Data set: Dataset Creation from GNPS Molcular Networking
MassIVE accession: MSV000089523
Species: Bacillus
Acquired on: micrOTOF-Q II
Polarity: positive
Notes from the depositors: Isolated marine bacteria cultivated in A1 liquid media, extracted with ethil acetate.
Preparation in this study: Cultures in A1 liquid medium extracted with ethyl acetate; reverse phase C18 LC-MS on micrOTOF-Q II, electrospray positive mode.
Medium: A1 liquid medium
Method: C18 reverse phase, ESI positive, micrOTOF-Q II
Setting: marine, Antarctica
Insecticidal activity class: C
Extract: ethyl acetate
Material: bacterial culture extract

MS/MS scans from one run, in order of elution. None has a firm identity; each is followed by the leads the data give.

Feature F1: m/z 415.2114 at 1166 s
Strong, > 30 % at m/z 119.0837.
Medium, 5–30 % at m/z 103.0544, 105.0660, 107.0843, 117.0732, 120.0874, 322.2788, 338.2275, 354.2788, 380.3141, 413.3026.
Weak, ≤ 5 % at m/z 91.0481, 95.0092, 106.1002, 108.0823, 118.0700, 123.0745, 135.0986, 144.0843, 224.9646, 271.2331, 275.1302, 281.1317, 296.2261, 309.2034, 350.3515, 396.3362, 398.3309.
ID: Likely formula C24H30O6 ([M+H]+, ion C24H31O6+). Confidence 0.81.
Annotated peaks: 281.1317: C22H17+; 119.0837: C9H11+; 107.0843: C8H11+; 103.0544: C8H7+

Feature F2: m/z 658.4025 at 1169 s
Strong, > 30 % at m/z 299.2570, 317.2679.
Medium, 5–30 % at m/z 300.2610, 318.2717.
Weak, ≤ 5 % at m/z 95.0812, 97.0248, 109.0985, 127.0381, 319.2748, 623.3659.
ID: Tentative composition C30H60NO14+.
Annotated peaks: 317.2679: C18H37O4+; 299.2570: C18H35O3+

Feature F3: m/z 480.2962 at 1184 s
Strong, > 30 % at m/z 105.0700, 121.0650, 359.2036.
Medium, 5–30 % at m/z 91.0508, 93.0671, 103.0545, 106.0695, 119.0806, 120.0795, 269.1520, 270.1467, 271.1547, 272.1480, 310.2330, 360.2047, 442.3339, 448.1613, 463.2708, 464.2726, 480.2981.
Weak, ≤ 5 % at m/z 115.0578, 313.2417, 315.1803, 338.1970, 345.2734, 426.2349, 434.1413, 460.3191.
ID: Neutral losses: NH3 to 463.2708.

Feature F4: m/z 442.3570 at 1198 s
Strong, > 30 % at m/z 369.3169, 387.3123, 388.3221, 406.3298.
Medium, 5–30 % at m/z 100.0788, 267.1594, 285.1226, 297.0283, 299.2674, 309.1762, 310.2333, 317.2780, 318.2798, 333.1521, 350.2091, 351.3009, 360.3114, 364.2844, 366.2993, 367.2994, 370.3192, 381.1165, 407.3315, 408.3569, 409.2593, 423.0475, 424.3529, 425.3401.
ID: Neutral losses: 3 H2O to 388.3221.

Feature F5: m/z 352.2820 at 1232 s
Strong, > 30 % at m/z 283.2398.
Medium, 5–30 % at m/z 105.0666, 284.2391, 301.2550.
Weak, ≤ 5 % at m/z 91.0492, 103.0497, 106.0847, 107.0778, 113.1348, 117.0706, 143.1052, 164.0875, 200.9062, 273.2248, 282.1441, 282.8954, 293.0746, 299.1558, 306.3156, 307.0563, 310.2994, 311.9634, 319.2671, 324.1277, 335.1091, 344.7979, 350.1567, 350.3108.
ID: Tentative formulas, best first: C21H38NO3+ 0.16.

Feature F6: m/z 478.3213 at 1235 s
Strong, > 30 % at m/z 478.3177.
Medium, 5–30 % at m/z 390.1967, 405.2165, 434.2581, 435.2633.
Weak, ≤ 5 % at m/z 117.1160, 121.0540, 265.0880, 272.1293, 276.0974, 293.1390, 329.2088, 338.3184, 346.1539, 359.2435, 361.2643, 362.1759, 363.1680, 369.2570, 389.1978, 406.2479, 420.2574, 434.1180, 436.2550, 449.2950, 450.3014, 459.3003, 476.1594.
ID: Tentatively CCN=C1C=CC(=C(c2ccc(N(CC)CC)cc2)c2ccc(N(CC)CC)cc2)c2ccccc21 (C33H39N3, [M+H]+). Confidence 0.66.
Ranked candidates for C33H39N3 [M+H]+: CCN=C1C=CC(=C(c2ccc(N(CC)CC)cc2)c2ccc(N(CC)CC)cc2)c2ccccc21, p=0.66; none of these, p=0.34
Annotated peaks: 478.3177: C33H40N3+ precursor; 449.2950: C32H37N2+; 434.2581: C30H32N3+; 406.2479: C30H32N+; 369.2570: C28H33+; 361.2643: C25H33N2+; 359.2435: C25H31N2+

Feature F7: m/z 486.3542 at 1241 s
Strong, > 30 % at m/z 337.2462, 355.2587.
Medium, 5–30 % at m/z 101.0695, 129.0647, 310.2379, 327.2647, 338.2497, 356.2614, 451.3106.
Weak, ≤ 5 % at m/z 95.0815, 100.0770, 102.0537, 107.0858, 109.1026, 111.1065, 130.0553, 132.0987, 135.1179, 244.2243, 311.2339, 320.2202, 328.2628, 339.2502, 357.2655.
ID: Tentative formulas, best first: C25H48N3O6+ 0.11. By mass alone: 101.0695 C4H9N2O+.

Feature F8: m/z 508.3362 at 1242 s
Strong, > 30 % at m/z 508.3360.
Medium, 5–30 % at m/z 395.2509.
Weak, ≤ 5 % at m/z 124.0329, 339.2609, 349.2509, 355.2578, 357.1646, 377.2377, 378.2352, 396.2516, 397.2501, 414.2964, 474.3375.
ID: Tentative formulas, best first: C25H51NO7P+ 0.10.

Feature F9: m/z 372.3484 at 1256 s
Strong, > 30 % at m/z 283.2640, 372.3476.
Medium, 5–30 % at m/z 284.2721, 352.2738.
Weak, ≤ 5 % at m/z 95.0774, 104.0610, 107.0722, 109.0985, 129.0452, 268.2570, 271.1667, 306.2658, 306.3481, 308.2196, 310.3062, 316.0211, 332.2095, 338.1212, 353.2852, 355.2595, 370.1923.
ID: [M]+ of C22H46NO3; a weak lead is 2-hexadecanoyloxyethyl-(2-hydroxyethyl)-dimethylazanium, CCCCCCCCCCCCCCCC(=O)OCC[N+](C)(C)CCO or something close to it. Class: Organonitrogen compounds. Confidence 0.58.
Ranked candidates for C22H46NO3 [M]+: 2-hexadecanoyloxyethyl-(2-hydroxyethyl)-dimethylazanium, CCCCCCCCCCCCCCCC(=O)OCC[N+](C)(C)CCO, p=0.58; none of these, p=0.42
Annotated peaks: 372.3476: C22H46NO3+ precursor; 283.2640: C18H35O2+

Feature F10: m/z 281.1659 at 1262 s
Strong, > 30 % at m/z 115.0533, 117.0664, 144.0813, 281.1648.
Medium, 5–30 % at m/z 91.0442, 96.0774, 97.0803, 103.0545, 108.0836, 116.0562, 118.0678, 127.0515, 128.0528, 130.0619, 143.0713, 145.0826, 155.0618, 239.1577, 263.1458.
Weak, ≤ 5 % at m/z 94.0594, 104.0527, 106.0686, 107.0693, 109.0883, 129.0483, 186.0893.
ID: Likely formula C18H20N2O ([M+H]+, ion C18H21N2O+). This scan alone may not settle the call. Confidence 0.82.
Annotated peaks: 281.1648: C18H21N2O+ precursor; 144.0813: C10H10N+; 115.0533: C9H7+; 103.0545: C8H7+

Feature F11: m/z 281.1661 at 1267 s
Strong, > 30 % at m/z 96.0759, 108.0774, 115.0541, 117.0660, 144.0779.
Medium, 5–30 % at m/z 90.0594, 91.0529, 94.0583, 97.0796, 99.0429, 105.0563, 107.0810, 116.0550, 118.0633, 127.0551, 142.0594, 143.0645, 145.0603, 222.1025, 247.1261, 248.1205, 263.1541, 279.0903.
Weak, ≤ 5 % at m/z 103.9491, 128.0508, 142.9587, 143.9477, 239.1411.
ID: Likely formula C18H20N2O ([M+H]+, ion C18H21N2O+). Some main peaks are unassigned, so the spectrum may be mixed.

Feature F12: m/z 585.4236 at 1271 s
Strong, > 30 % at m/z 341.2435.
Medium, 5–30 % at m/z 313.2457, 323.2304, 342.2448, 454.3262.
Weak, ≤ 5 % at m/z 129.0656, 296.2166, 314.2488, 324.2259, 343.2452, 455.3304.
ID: Tentative formulas, best first: C35H57N2O5+ 0.09.

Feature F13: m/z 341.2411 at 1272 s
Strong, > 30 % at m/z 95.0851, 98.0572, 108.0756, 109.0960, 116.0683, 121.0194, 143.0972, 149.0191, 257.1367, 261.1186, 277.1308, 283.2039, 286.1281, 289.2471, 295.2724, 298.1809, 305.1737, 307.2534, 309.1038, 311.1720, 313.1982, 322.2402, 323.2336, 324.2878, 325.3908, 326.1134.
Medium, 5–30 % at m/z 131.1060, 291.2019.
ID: Neutral losses: H2S to 307.2534. By mass alone: 116.0683 C5H10NO2+.

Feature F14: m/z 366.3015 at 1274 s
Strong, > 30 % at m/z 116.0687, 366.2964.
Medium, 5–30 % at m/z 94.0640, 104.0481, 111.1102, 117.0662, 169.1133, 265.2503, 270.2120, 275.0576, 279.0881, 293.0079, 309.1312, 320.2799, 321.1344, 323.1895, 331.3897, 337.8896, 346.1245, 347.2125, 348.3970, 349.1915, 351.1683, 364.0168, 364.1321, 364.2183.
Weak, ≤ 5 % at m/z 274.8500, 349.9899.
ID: Tentative composition C22H40NO3+.

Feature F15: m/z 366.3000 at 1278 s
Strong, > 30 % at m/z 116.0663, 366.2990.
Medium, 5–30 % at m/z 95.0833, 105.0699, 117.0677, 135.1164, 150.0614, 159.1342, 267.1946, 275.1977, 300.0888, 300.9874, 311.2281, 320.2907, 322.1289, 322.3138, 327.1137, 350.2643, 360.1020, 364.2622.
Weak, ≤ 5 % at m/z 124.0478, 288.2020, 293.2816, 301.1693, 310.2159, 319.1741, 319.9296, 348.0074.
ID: Tentative composition C22H40NO3+.

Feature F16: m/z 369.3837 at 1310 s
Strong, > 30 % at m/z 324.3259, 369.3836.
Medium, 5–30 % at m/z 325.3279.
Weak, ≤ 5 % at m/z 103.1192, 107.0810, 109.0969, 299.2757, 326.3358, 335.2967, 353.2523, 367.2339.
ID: Tentative composition C23H49N2O+. This scan alone may not settle the call. Confidence 0.84.
Ranked candidates for C23H48N2O [M+H]+: Stearamidopropyl dimethylamine, CCCCCCCCCCCCCCCCCC(=O)NCCCN(C)C, p=0.35; N-[3-(dimethylamino)propyl]-16-methylheptadecanamide, CC(C)CCCCCCCCCCCCCCC(=O)NCCCN(C)C, p=0.08; N-[1-(dimethylamino)propan-2-yl]octadecanamide, CCCCCCCCCCCCCCCCCC(=O)NC(C)CN(C)C, p=0.03; none of these, p=0.54
Annotated peaks: 369.3836: C23H49N2O+ precursor; 324.3259: C21H42NO+

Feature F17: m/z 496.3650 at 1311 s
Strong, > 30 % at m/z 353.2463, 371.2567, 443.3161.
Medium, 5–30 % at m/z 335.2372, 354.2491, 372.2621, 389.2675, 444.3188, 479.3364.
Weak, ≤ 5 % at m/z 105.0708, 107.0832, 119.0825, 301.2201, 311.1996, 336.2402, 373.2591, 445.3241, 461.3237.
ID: Likely formula C28H46O6 ([M+NH4]+, ion C28H50NO6+). Some main peaks are unassigned, so the spectrum may be mixed.

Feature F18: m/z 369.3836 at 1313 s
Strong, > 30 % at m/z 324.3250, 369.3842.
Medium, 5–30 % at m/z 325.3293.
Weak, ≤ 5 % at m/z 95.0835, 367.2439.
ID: Likely Stearamidopropyl dimethylamine, CCCCCCCCCCCCCCCCCC(=O)NCCCN(C)C or a close isomer (C23H48N2O, [M+H]+). Class: Fatty Acyls. Confidence 0.80.
Ranked candidates for C23H48N2O [M+H]+: Stearamidopropyl dimethylamine, CCCCCCCCCCCCCCCCCC(=O)NCCCN(C)C, p=0.80; none of these, p=0.20
Annotated peaks: 369.3842: C23H49N2O+ precursor; 324.3250: C21H42NO+

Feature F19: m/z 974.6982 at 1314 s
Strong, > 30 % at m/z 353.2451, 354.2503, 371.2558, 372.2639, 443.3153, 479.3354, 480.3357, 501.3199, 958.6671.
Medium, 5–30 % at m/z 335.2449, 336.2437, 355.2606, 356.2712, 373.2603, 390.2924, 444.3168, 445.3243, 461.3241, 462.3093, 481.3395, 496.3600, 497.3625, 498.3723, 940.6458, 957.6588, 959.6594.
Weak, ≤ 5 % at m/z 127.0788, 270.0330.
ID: Likely formula C28H46O6 ([2M+NH4]+, ion C56H96NO12+). Class: Steroids and steroid derivatives. This ion alone may not settle the call. Confidence 0.87.
Annotated peaks: 957.6588: C56H93O12+; 940.6458: C55H90NO11+; 479.3354: C28H47O6+; 461.3241: C28H45O5+; 445.3243: C28H45O4+; 443.3153: C28H43O4+; 371.2558: C24H35O3+; 355.2606: C24H35O2+; 354.2503: C16H36NO7+; 353.2451: C24H33O2+
